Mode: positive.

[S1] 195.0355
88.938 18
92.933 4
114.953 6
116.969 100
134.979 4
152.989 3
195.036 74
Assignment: Reads as inorganic or metal-containing ion. Estimated probability 0.80. RT 425 s.

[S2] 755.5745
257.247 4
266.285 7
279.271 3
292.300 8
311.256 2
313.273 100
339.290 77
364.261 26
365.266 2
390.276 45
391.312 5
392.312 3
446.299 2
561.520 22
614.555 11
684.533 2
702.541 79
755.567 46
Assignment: Formula candidates: C42H79N2O9+ (89% of fragment height). Precursor loses C2H8NO4P to 614.555. RT 427 s.

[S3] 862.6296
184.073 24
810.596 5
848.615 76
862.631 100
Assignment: Likely the lipid PC 42:6 (C50H88NO8P, [M+H]+). Estimated probability 0.78. RT 422 s.
Peak assignments: 184.073: C5H15NO4P+; 848.615: C49H87NO8P+ (loss of CH2); 862.631: C50H89NO8P+ (precursor)

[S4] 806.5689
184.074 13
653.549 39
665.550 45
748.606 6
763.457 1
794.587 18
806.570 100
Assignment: Best ion formula, uncertain: C46H81NO8P+. RT 424 s.

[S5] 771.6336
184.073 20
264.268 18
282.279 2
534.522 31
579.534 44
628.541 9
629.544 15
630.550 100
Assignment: A weak lead: SM 39:2;O2, C44H87N2O6P, [M+H]+. Estimated probability 0.61. RT 423 s.
Peak assignments: 184.073: C5H15NO4P+; 264.268: C18H34N+; 534.522: C35H68NO2+; 628.541: C37H75NO4P+

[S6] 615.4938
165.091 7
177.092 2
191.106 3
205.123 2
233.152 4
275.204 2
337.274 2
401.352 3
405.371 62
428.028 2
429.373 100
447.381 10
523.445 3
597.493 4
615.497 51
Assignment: Best ion formula, uncertain: C39H67O5+. This ion alone may not settle the call. Estimated probability 0.55. RT 416 s.
Peak assignments: 165.091: C10H13O2+; 405.371: C27H49O2+; 429.373: C29H49O2+; 447.381: C29H51O3+; 615.497: C39H67O5+ (precursor)

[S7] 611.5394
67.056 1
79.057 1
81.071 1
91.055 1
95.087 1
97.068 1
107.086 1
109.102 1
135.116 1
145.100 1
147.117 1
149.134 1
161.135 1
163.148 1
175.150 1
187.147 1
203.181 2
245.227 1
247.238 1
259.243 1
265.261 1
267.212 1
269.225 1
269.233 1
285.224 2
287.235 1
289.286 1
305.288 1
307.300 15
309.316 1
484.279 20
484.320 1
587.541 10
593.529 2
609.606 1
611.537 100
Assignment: Reads as inorganic or metal-containing ion. This scan alone may not settle the call. Estimated probability 0.53. RT 436 s.

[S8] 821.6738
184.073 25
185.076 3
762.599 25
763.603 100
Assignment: Best ion formula, uncertain: C45H94N2O8P+. RT 434 s.

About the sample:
Species: Rattus norvegicus
Preparation in this study: Lipid extraction from supraspinatus muscle.
Setting: right shoulder
Health: rotator cuff tear
Material: supraspinatus muscle
Time: 60 days after surgery
Dataset: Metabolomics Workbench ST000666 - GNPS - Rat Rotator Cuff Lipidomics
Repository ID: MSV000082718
